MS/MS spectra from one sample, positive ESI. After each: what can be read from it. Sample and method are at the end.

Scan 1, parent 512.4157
57.070 89 C4H9+, 83.086 71 C6H11+, 85.101 92 C6H13+, 89.060 635 C4H9O2+
95.086 62 C7H11+, 97.101 52 C7H13+, 109.101 57 C8H13+, 133.086 470 C6H13O3+
177.112 141 C8H17O4+, 202.078 999, 203.084 131, 327.202 339 C14H31O8+
495.389 230 C26H55O8+, 512.413 76 precursor
Assignment: Ion formula probably C26H58NO8+. (p = 0.57). Eluted at 10.7 min.
Chance of each structure for C26H54O8 [M+NH4]+: Dodecylheptaglycol, CCCCCCCCCCCCOCCOCCOCCOCCOCCOCCOCCO 20% | other 80%

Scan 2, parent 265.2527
67.054 122 C5H7+, 69.070 161 C5H9+, 81.070 229 C6H9+, 83.085 214 C6H11+
95.085 339 C7H11+, 97.101 143 C7H13+, 109.101 302 C8H13+, 121.101 230
123.117 155 C9H15+, 135.117 231 C10H15+, 149.132 116 C11H17+, 202.078 489
247.242 202 C18H31+, 265.252 999 precursor
Assignment: Ion C18H33O+, likely [M+H]+ of C18H32O; structure open. (p = 0.82). Eluted at 10.6 min.

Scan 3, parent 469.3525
57.070 116 C4H9+, 69.070 74 C5H9+, 71.086 132 C5H11+, 81.070 67 C6H9+
83.086 399 C6H11+, 85.101 92 C6H13+, 89.060 60, 95.086 106 C7H11+
111.080 200 C7H11O+, 157.086 117 C8H13O3+, 175.097 295 C8H15O4+, 202.078 88
213.112 76 C11H17O4+, 469.353 999 precursor
Assignment: Ion formula probably C27H49O6+. (p = 0.88). Eluted at 10.7 min.

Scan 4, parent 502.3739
71.086 118 C5H11+, 85.101 59 C6H13+, 89.060 302, 97.065 60 C6H9O+
121.065 121 C8H9O+, 133.086 209, 165.091 112 C10H13O2+, 177.113 76
202.078 999, 203.083 115, 247.206 120 C17H27O+, 291.231 145
359.206 261 C18H31O7+, 485.347 269 C27H49O7+
Assignment: Ion formula C27H52NO7+; adduct and structure open. (p = 0.99). Eluted at 10.5 min.

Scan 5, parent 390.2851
83.086 67 C6H11+, 97.065 74 C6H9O+, 101.060 68 C5H9O2+, 111.044 286 C6H7O2+
115.075 152 C6H11O2+, 129.054 154 C6H9O3+, 139.112 115 C9H15O+, 143.070 240 C7H11O3+
161.081 212 C7H13O4+, 171.138 114 C10H19O2+, 202.078 999, 203.081 169
309.207 68, 359.242 64 C19H35O6+
Assignment: Ion C20H40NO6+, likely [M+NH4]+ of C20H36O6; structure open. This scan alone may not settle the call. (p = 0.77). Eluted at 10.5 min.

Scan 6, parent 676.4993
81.070 71 C6H9+, 95.085 89 C7H11+, 141.018 85 C6H5O4+, 236.076 60 C8H14NO7+
240.268 55 C16H34N+, 254.284 69 C17H36N+, 266.284 167 C18H36N+, 284.295 999 C18H38NO+
326.305 115 C20H40NO2+, 367.308 64, 442.316 94 C24H44NO6+, 460.327 979 C24H46NO7+
500.467 91 C30H62NO4+, 676.499 780 precursor
Assignment: Ion C36H70NO10+, likely [M+H]+ of C36H69NO10; structure open. (p = 0.75). Eluted at 10.7 min.

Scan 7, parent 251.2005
67.054 150 C5H7+, 71.085 187 C5H11+, 81.070 300 C6H9+, 85.101 166 C6H13+
95.085 394 C7H11+, 99.080 235 C6H11O+, 109.101 273 C8H13+, 113.096 263 C7H13O+
121.101 160, 135.117 133 C10H15+, 141.091 141 C8H13O2+, 202.078 421
233.190 147 C16H25O+, 251.200 999 precursor
Assignment: Ion formula C16H27O2+; adduct and structure open. (p = 1.00). Eluted at 10.5 min.

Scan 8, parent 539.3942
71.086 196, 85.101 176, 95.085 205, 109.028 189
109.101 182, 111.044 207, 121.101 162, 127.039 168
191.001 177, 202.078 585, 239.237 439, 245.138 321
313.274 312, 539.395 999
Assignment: By mass alone: 127.039 C6H7O3+, 111.044 C6H7O2+, 109.101 C8H13+, 109.028 C6H5O2+, 95.085 C7H11+, 85.101 C6H13+, 71.086 C5H11+. Eluted at 10.8 min.

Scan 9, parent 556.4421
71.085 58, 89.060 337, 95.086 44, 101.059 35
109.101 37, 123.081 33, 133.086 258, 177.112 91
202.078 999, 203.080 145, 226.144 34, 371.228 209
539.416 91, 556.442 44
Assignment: Ion formula C28H62NO9+; adduct and structure open. Eluted at 10.7 min.

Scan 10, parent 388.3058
81.070 135 C6H9+, 95.086 307 C7H11+, 109.101 179 C8H13+, 123.117 100 C9H15+
135.117 84 C10H15+, 202.078 999, 203.082 166, 261.221 199 C18H29O+
279.232 106 C18H31O2+, 289.216 286 C19H29O2+, 293.247 557 C19H33O2+, 307.227 464 C19H31O3+
339.253 403 C20H35O4+, 371.280 93 C21H39O5+
Assignment: Ion C21H42NO5+, likely [M+NH4]+ of C21H38O5; structure open. (p = 0.85). Eluted at 10.6 min.

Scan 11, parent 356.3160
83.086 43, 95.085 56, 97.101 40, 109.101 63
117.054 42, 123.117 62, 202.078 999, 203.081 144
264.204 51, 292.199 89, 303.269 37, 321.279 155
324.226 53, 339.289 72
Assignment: Ion formula probably C21H42NO3+. Much of the strong signal is not assigned to this ion. Eluted at 10.5 min.

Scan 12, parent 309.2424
67.054 92 C5H7+, 69.070 94 C5H9+, 81.070 113 C6H9+, 93.070 131 C7H9+
95.049 102 C6H7O+, 107.085 123 C8H11+, 109.101 98 C8H13+, 125.096 105 C8H13O+
147.117 88 C11H15+, 151.112 282 C10H15O+, 161.132 125 C12H17+, 203.128 126
277.216 999 C18H29O2+, 309.242 127 precursor
Assignment: Likely the lipid FA 18:3;O methyl ester (C19H32O3, [M+H]+). (p = 0.75). Eluted at 10.8 min.

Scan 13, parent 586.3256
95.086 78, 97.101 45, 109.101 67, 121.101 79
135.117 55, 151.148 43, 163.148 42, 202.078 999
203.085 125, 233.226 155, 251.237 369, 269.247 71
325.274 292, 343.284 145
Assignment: Ranked ion formulas (unconfirmed): C28H49N3O8P+, score 0.24; C26H52NO11S+, score 0.09; C29H49ClN3O7+, score 0.09. By mass alone: 135.117 C10H15+, 109.101 C8H13+, 95.086 C7H11+. Eluted at 10.6 min.

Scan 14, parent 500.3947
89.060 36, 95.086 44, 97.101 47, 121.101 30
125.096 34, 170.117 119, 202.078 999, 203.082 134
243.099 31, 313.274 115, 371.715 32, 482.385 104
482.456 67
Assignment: Ion formula probably C28H54NO6+. This spectrum alone may not be enough to confirm it. Eluted at 10.6 min.

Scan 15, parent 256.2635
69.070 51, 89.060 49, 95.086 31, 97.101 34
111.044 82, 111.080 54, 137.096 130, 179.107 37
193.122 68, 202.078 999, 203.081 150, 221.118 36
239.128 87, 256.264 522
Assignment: Ion formula probably C16H34NO+. This ion alone may not settle the call. Eluted at 10.8 min.

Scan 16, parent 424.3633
57.070 195 C4H9+, 71.085 261 C5H11+, 73.065 50 C4H9O+, 85.101 197 C6H13+
89.060 999, 97.101 47 C7H13+, 130.086 68, 133.086 679
151.096 62 C6H15O4+, 177.112 142, 202.078 240, 239.149 361 C10H23O6+
257.248 83, 407.337 828 C22H47O6+
Assignment: Likely Laureth-5, CCCCCCCCCCCCOCCOCCOCCOCCOCCO or a close isomer (C22H46O6, [M+NH4]+). Likely class: Organooxygen compounds. (p = 0.74). Eluted at 10.7 min.
Chance of each structure for C22H46O6 [M+NH4]+: Laureth-5, CCCCCCCCCCCCOCCOCCOCCOCCOCCO 74% | other 26%

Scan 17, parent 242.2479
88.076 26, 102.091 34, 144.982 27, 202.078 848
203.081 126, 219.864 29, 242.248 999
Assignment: Ion formula probably C15H32NO+. This ion alone may not settle the call. Eluted at 10.9 min.

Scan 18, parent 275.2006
81.070 67 C6H9+, 95.086 64 C7H11+, 107.085 74 C8H11+, 109.101 146 C8H13+
119.086 85 C9H11+, 121.101 58, 133.101 94 C10H13+, 147.117 94 C11H15+
149.096 72 C10H13O+, 173.117 110, 202.078 413, 203.081 60
257.190 100 C18H25O+, 275.200 999 precursor
Assignment: Ion formula C18H27O2+; adduct and structure open. (p = 1.00). Eluted at 10.6 min.

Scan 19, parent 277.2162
67.054 63 C5H7+, 79.054 68 C6H7+, 81.070 77 C6H9+, 93.070 183 C7H9+
95.086 82 C7H11+, 107.086 126 C8H11+, 109.101 74 C8H13+, 121.101 111
135.117 137 C10H15+, 147.117 59 C11H15+, 149.132 87 C11H17+, 202.078 336
259.206 74 C18H27O+, 277.216 999 precursor
Assignment: Ion formula C18H29O2+; adduct and structure open. (p = 1.00). Eluted at 10.7 min.

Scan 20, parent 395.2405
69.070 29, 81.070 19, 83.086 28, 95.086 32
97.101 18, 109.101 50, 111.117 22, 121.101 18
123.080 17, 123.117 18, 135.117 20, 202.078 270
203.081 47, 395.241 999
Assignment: Ion formula probably C20H36NaO6+. This ion alone may not settle the call. Eluted at 10.5 min.

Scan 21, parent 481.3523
57.070 107 C4H9+, 71.086 77 C5H11+, 79.054 79 C6H7+, 81.070 202 C6H9+
83.085 100 C6H11+, 95.085 258 C7H11+, 109.101 127 C8H13+, 123.081 692
123.117 99 C9H15+, 141.091 144 C8H13O2+, 187.097 176 C9H15O4+, 202.078 718
203.083 100, 481.352 999 precursor
Assignment: Ion formula probably C28H49O6+. (p = 0.55). Eluted at 10.8 min.

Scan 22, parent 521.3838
69.070 36, 81.070 38, 95.086 43 C7H11+, 109.101 39
121.101 42, 133.101 37, 145.101 47 C11H13+, 163.112 72 C11H15O+
202.078 999, 203.082 165, 227.128 82 C12H19O4+, 265.082 59
405.238 65, 521.387 185 precursor
Assignment: Ion formula C31H53O6+; adduct and structure open. This scan alone may not settle the call. (p = 0.91). Eluted at 10.6 min.

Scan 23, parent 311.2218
69.070 391 C5H9+, 81.070 291 C6H9+, 83.085 336 C6H11+, 95.085 450 C7H11+
97.101 234 C7H13+, 109.101 290 C8H13+, 121.101 290, 123.041 165
123.081 176, 123.117 203 C9H15+, 135.117 189 C10H15+, 202.078 999
279.232 303, 311.221 305 precursor
Assignment: Ion formula C18H31O4+; adduct and structure open. (p = 0.98). Eluted at 10.7 min.

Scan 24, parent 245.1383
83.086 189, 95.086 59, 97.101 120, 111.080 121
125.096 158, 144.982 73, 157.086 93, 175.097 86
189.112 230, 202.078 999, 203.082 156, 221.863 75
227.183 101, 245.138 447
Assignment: Ion formula C12H21O5+; adduct and structure open. This ion alone may not settle the call. Eluted at 10.9 min.

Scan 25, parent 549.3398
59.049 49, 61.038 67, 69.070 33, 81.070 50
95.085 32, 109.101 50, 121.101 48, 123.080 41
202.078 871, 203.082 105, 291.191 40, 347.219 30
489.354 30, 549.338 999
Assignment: By mass alone: 109.101 C8H13+, 81.070 C6H9+, 59.049 C3H7O+. Eluted at 10.6 min.

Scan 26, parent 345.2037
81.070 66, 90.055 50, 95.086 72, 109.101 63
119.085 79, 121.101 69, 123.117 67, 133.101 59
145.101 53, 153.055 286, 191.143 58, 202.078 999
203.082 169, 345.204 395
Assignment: Ion formula C19H30NaO4+; adduct and structure open. This ion alone may not settle the call. Eluted at 10.5 min.

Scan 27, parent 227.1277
67.054 42 C5H7+, 79.054 23 C6H7+, 81.070 24 C6H9+, 83.086 33 C6H11+
97.101 147 C7H13+, 107.085 49 C8H11+, 109.101 36 C8H13+, 123.080 27
125.096 219 C8H13O+, 135.080 27 C9H11O+, 171.102 44 C9H15O3+, 189.112 158 C9H17O4+
202.078 85, 227.128 999 precursor
Assignment: Ion C12H19O4+, likely [M+H]+ of C12H18O4; structure open. (p = 0.84). Eluted at 10.8 min.
Chance of each structure for C12H18O4 [M+H]+: C#CCOC(=O)CCCCCCCC(=O)O (in silico) 10% | other 90%

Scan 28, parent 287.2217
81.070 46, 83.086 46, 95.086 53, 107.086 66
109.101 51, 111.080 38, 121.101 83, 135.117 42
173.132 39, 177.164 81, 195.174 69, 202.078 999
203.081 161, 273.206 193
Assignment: Ion formula probably C16H31O4+. Much of the strong signal is not assigned to this ion. Eluted at 10.6 min.

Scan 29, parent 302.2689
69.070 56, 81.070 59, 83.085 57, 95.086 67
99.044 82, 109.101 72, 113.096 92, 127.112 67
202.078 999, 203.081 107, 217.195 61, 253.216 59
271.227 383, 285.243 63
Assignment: Ion formula probably C17H36NO3+. This ion alone may not settle the call. Much of the strong signal is not assigned to this ion. Eluted at 10.7 min.

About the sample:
Listed for the study as a whole: Synechococcus, environmental samples
Mass spectrometer: Orbitrap Exploris 480
Material: DOM extract with high algal extract (45 ug)
Method: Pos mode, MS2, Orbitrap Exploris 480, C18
Project: DOM Interlab Ring Trial LCMS - Lab 26
